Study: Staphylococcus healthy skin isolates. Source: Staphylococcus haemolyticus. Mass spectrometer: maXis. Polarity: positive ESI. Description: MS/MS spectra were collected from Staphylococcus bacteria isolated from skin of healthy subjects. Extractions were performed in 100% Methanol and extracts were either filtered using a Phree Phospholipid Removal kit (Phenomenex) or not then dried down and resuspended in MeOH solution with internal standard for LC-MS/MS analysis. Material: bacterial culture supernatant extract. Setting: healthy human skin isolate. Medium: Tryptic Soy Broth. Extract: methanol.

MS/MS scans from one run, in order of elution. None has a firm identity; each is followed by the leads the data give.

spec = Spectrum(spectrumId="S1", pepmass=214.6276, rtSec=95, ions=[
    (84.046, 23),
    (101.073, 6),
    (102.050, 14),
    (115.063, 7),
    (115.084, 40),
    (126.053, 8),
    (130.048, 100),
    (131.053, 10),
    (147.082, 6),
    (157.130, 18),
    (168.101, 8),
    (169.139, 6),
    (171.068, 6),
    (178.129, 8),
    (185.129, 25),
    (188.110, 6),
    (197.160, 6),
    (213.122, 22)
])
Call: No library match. Formula: undetermined.

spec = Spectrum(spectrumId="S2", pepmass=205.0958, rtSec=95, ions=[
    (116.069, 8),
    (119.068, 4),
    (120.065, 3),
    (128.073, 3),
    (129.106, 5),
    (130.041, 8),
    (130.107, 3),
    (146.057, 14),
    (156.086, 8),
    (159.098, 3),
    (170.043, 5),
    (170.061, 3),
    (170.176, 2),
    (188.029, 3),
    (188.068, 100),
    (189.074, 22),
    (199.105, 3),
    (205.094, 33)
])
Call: The ion is C11H13N2O2+. A better scan would help confirm this.

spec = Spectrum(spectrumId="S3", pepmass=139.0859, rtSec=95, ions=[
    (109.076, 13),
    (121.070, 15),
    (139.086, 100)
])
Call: The ion is C7H11N2O+. A better scan would help confirm this.

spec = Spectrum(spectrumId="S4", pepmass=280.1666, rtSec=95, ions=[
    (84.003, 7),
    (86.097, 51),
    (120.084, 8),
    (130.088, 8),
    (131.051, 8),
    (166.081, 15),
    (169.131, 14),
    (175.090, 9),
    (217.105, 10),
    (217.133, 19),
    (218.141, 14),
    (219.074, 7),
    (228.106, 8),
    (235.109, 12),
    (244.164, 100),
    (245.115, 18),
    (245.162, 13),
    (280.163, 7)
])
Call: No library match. Formula: undetermined. Losses from the precursor: C2H7N to 235.109. Fragments with one fitting formula: 86.097 C5H12N+. Possible markers: 86.097 (leucine or isoleucine immonium).

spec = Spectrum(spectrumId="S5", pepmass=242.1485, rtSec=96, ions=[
    (86.096, 4),
    (113.107, 2),
    (129.094, 2),
    (129.104, 1),
    (147.075, 3),
    (183.112, 2),
    (195.153, 1),
    (197.087, 2),
    (197.127, 38, "C10H17N2O2+ (loss of CH3NO)"),
    (201.120, 1),
    (207.112, 2),
    (215.139, 4),
    (216.132, 2),
    (216.156, 2),
    (225.123, 100, "C11H17N2O3+ (loss of NH3)"),
    (226.120, 8, "C10H16N3O3+ (loss of CH4)"),
    (229.152, 2),
    (242.150, 45, "C11H20N3O3+ precursor")
])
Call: [M+H]+ of C11H19N3O3; probably CC(C)CC1NC(=O)C(CCC(N)=O)NC1=O or a near isomer. Class: Carboxylic acids and derivatives.
Candidates for C11H19N3O3 [M+H]+, with the chance of each: CC(C)CC1NC(=O)C(CCC(N)=O)NC1=O 0.71 | none of these 0.29

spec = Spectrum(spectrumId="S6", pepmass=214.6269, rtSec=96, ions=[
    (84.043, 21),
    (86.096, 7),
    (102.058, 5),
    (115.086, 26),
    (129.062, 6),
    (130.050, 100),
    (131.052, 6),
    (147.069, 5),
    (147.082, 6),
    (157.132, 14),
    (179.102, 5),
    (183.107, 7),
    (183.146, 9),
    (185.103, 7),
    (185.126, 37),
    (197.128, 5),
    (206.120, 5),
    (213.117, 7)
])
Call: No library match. Formula: undetermined.

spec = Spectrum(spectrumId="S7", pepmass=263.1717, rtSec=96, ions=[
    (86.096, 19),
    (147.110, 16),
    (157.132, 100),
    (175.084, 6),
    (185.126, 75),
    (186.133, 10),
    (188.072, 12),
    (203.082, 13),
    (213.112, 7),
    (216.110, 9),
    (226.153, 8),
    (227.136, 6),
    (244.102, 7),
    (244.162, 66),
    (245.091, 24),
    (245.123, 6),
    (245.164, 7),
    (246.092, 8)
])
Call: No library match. Formula: undetermined. Losses from the precursor: C6H6 to 185.126. Fragments with one fitting formula: 86.096 C5H12N+. Possible markers: 86.096 (leucine or isoleucine immonium).

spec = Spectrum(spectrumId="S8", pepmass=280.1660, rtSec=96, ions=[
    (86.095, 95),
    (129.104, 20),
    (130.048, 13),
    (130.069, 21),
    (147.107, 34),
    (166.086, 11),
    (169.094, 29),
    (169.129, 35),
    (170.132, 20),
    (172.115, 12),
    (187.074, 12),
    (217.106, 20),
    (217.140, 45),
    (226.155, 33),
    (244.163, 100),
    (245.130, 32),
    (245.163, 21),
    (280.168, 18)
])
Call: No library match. Formula: undetermined. Losses from the precursor: H2O + NH3 to 245.130. Fragments with one fitting formula: 86.095 C5H12N+. Possible markers: 86.095 (leucine or isoleucine immonium).

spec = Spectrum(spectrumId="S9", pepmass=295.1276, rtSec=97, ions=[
    (120.080, 37, "C8H10N+ (loss of C6H9NO5)"),
    (121.082, 8),
    (130.054, 8),
    (132.097, 7),
    (136.065, 7),
    (147.079, 9, "C10H11O+ (loss of C4H8N2O4)"),
    (166.086, 94, "C9H12NO2+ (loss of C5H7NO3)"),
    (167.091, 13),
    (184.149, 7),
    (186.091, 8, "C12H12NO+ (loss of C2H7NO4)"),
    (232.096, 14, "C13H14NO3+ (loss of CH5NO2)"),
    (251.098, 6),
    (276.146, 13),
    (278.102, 10, "C14H16NO5+ (loss of NH3)"),
    (278.128, 8),
    (285.113, 7),
    (293.170, 8),
    (295.126, 100, "C14H19N2O5+ precursor")
])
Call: [M+H]+ of C14H18N2O5; best candidate, uncertain: Glutamylphenylalanine, NC(CCC(=O)NC(Cc1ccccc1)C(=O)O)C(=O)O. Class: Carboxylic acids and derivatives.
Candidates for C14H18N2O5 [M+H]+, with the chance of each: Glutamylphenylalanine, NC(CCC(=O)NC(Cc1ccccc1)C(=O)O)C(=O)O 0.58 | none of these 0.42

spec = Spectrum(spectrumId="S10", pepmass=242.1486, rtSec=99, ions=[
    (77.873, 2),
    (86.094, 8),
    (113.070, 2),
    (116.067, 3),
    (129.065, 4),
    (147.073, 2),
    (194.121, 2),
    (195.111, 3),
    (196.119, 3),
    (197.126, 32),
    (198.132, 4),
    (218.127, 2),
    (223.108, 2),
    (225.122, 100, "C11H17N2O3+ (loss of NH3)"),
    (226.127, 17),
    (226.172, 2),
    (237.133, 2),
    (242.146, 36)
])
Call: Tentative composition C11H20N3O3+. A better scan would help confirm this.

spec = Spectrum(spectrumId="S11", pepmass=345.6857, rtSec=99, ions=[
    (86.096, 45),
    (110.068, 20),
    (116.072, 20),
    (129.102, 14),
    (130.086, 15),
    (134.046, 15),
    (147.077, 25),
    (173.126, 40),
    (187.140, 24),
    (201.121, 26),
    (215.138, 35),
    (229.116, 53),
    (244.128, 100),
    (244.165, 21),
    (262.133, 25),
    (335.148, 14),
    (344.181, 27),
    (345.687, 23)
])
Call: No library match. Formula: undetermined. Fragments with one fitting formula: 116.072 C5H10NO2+, 86.096 C5H12N+. Possible markers: 86.096 (leucine or isoleucine immonium).

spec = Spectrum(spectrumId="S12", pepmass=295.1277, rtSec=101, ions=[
    (116.070, 5, "C5H10NO2+ (loss of C9H9NO3)"),
    (120.081, 41, "C8H10N+ (loss of C6H9NO5)"),
    (130.050, 13, "C5H8NO3+ (loss of C9H11NO2)"),
    (165.054, 6, "C9H9O3+ (loss of C5H10N2O2)"),
    (165.079, 6),
    (166.085, 92, "C9H12NO2+ (loss of C5H7NO3)"),
    (168.101, 6, "C9H14NO2+ (loss of C5H5NO3)"),
    (186.093, 7, "C12H12NO+ (loss of C2H7NO4)"),
    (187.103, 13),
    (220.122, 7),
    (227.100, 8),
    (231.112, 7, "C13H15N2O2+ (loss of CH2O2 + H2O)"),
    (232.100, 15),
    (244.160, 12),
    (278.071, 6),
    (293.102, 6),
    (293.154, 11),
    (295.125, 100, "C14H19N2O5+ precursor")
])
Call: [M+H]+ of C14H18N2O5; best candidate, uncertain: Glutamylphenylalanine, NC(CCC(=O)NC(Cc1ccccc1)C(=O)O)C(=O)O. Class: Carboxylic acids and derivatives.
Candidates for C14H18N2O5 [M+H]+, with the chance of each: Glutamylphenylalanine, NC(CCC(=O)NC(Cc1ccccc1)C(=O)O)C(=O)O 0.58 | none of these 0.42

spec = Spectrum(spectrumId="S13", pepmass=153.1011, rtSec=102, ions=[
    (94.054, 3),
    (94.068, 4),
    (107.061, 3, "C6H7N2+ (loss of C2H6O)"),
    (123.093, 11, "C7H11N2+ (loss of CH2O)"),
    (135.089, 12),
    (153.102, 100, "C8H13N2O+ precursor")
])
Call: Ion C8H13N2O+, likely [M+H]+ of C8H12N2O; structure open.
Candidates for C8H12N2O [M+H]+, with the chance of each: CCc1nc(CO)cnc1C (in silico) 0.10 | (3,5,6-trimethylpyrazin-2-yl)methanol, Cc1nc(C)c(CO)nc1C 0.07 | none of these 0.83

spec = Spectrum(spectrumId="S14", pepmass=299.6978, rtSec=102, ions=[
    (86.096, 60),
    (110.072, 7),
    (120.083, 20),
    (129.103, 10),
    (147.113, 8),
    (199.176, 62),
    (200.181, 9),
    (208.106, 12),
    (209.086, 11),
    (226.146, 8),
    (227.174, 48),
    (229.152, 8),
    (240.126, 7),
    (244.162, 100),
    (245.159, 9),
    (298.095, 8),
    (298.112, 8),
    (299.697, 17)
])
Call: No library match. Formula: undetermined. Fragments with one fitting formula: 86.096 C5H12N+. Possible markers: 86.096 (leucine or isoleucine immonium).

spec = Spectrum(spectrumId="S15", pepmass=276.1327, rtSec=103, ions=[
    (84.045, 4),
    (84.079, 3),
    (110.070, 7, "C5H8N3+ (loss of C9H10O3)"),
    (120.078, 25),
    (121.087, 3),
    (160.076, 3),
    (172.076, 4),
    (186.092, 6, "C12H12NO+ (loss of C2H6N2O2)"),
    (199.089, 4),
    (210.100, 3),
    (210.135, 5),
    (231.109, 41),
    (232.119, 6),
    (245.085, 5),
    (259.062, 5),
    (259.105, 100, "C14H15N2O3+ (loss of NH3)"),
    (260.109, 23),
    (276.132, 25, "C14H18N3O3+ precursor")
])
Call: Tentatively Cyclo(S-Phe-S-Gln), NC(=O)CCC1NC(=O)C(Cc2ccccc2)NC1=O or a related isomer (C14H17N3O3, [M+H]+). Class: Carboxylic acids and derivatives.
Candidates for C14H17N3O3 [M+H]+, with the chance of each: Cyclo(S-Phe-S-Gln), NC(=O)CCC1NC(=O)C(Cc2ccccc2)NC1=O 0.62 | none of these 0.38
